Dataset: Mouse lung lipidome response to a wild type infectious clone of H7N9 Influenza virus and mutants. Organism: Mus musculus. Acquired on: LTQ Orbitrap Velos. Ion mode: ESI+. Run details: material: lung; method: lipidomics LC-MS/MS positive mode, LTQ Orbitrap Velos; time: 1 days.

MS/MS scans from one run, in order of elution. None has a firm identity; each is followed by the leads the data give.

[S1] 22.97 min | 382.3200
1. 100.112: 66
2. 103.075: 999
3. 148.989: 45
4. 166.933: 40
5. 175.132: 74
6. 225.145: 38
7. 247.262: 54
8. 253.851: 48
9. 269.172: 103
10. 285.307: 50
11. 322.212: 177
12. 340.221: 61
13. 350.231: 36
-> By mass alone: 103.075 C5H11O2+, 100.112 C6H14N+.

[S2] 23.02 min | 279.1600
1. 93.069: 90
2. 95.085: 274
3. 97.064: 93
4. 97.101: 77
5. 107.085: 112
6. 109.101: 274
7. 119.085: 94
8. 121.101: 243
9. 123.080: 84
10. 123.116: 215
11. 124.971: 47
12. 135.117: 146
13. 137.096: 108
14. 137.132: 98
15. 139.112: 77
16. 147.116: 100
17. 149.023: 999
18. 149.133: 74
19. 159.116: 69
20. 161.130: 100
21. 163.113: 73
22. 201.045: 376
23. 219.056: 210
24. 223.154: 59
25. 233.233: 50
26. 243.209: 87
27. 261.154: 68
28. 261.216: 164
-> By mass alone: 147.116 C11H15+, 137.096 C9H13O+, 135.117 C10H15+, 123.116 C9H15+, 121.101 C9H13+, 109.101 C8H13+, 107.085 C8H11+, 95.085 C7H11+.

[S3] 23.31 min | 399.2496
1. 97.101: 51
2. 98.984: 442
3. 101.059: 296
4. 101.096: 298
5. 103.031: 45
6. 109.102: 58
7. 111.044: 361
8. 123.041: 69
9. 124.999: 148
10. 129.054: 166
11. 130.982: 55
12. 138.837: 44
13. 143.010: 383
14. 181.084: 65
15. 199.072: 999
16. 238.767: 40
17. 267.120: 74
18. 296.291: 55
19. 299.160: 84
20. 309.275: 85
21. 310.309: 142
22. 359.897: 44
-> Likely Tri(butoxyethyl)phosphate, CCCCOCCOP(=O)(OCCOCCCC)OCCOCCCC or a close isomer (C18H39O7P, [M+H]+). Class: Organic phosphoric acids and derivatives. Estimated probability 0.85.
Possible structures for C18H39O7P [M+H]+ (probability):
- Tri(butoxyethyl)phosphate, CCCCOCCOP(=O)(OCCOCCCC)OCCOCCCC 0.43
- none of these 0.57
